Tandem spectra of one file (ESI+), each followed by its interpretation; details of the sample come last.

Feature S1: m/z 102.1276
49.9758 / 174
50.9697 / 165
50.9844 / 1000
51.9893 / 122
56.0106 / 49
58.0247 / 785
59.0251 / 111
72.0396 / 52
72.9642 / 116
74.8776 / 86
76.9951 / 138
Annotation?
Best ion formula, uncertain: C6H16N+. Some main peaks are unassigned, so the spectrum may be mixed. Retention 3.4 min.

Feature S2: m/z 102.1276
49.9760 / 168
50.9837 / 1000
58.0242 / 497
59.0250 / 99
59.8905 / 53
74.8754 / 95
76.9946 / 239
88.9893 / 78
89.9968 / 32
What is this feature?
Best ion formula, uncertain: C6H16N+. Some main peaks are unassigned, so the spectrum may be mixed. Retention 3.4 min.

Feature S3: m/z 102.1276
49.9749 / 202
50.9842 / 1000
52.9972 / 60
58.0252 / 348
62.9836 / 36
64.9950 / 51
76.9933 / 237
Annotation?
Best ion formula, uncertain: C6H16N+. Some main peaks are unassigned, so the spectrum may be mixed. Retention 3.2 min.

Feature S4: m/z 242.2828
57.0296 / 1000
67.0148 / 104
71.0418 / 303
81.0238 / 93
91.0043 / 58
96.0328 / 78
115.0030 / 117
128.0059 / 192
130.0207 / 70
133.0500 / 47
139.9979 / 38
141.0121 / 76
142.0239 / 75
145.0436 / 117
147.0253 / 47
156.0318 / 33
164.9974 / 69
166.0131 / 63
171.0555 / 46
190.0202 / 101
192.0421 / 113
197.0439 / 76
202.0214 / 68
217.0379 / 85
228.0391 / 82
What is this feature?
Best ion formula, uncertain: C16H36N+. Some main peaks are unassigned, so the spectrum may be mixed. Retention 3.3 min.

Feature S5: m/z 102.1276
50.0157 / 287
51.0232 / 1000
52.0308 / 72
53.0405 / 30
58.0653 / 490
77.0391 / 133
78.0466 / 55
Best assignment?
Likely formula C6H15N ([M+H]+, ion C6H16N+). Retention 3.3 min.

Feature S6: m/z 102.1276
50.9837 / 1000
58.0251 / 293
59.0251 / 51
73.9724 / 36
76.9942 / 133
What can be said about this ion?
Best ion formula, uncertain: C6H16N+. Some main peaks are unassigned, so the spectrum may be mixed. Retention 3.2 min.

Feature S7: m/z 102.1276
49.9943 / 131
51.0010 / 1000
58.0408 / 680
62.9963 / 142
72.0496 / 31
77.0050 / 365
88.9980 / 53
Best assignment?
The ion is C6H16N+. Some main peaks are unassigned, so the spectrum may be mixed. Retention 3.4 min.

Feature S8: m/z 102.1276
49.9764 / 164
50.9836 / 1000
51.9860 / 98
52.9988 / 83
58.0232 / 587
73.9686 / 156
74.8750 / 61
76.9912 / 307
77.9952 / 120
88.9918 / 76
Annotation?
Best ion formula, uncertain: C6H16N+. Some main peaks are unassigned, so the spectrum may be mixed. Retention 3.2 min.

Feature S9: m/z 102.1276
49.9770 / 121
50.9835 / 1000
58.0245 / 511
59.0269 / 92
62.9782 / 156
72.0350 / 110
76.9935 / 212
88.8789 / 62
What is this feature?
Best ion formula, uncertain: C6H16N+. Some main peaks are unassigned, so the spectrum may be mixed. Retention 3.2 min.

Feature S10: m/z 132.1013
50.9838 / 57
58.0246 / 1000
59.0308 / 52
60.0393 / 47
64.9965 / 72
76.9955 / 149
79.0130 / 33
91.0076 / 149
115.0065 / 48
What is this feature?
Best ion formula, uncertain: C6H14NO2+. Some main peaks are unassigned, so the spectrum may be mixed. Retention 3.2 min.

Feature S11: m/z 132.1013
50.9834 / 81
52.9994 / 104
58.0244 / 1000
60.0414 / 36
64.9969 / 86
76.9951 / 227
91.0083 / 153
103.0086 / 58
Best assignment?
Best ion formula, uncertain: C6H14NO2+. Some main peaks are unassigned, so the spectrum may be mixed. Retention 3.1 min.

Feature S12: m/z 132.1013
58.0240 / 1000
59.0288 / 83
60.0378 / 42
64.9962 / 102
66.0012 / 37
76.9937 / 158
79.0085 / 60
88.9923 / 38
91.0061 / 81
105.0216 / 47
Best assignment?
Best ion formula, uncertain: C6H14NO2+. Some main peaks are unassigned, so the spectrum may be mixed. Retention 3.3 min.

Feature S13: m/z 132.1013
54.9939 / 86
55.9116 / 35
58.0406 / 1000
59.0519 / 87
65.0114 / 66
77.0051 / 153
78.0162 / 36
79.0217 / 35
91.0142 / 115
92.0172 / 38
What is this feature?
The ion is C6H14NO2+. Class: Organonitrogen compounds. A better scan would help confirm this. Retention 3.4 min.

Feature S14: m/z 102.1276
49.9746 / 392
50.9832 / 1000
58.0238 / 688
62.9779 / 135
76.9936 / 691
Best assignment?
Best ion formula, uncertain: C6H16N+. Some main peaks are unassigned, so the spectrum may be mixed. Retention 3.4 min.

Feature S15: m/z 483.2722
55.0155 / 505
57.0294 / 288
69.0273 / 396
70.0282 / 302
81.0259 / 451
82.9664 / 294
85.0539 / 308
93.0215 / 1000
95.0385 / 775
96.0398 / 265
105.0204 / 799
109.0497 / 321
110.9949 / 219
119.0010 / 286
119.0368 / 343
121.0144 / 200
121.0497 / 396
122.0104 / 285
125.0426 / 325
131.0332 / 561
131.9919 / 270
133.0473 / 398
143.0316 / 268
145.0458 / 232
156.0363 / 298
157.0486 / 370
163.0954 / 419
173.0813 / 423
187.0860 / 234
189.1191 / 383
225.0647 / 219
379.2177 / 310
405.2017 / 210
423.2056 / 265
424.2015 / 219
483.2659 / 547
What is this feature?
Losses from the precursor: C3H9N to 424.2015. Small ions: 70.0282 C3H4NO+. No confident formula. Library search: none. Retention 3.3 min.

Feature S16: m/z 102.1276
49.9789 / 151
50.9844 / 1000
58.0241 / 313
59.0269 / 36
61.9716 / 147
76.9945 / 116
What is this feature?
Best ion formula, uncertain: C6H16N+. Some main peaks are unassigned, so the spectrum may be mixed. Retention 3.2 min.

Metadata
Species named by the depositors: Marine sponges, algae and tunicates
Study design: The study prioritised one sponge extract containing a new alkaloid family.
Material: marine sponge n-BuOH extract
Method: UPLC-QTOF MS/MS, Agilent 6545
Extract: n-BuOH partition of EtOH extract
Title: Marine Specimens Lab
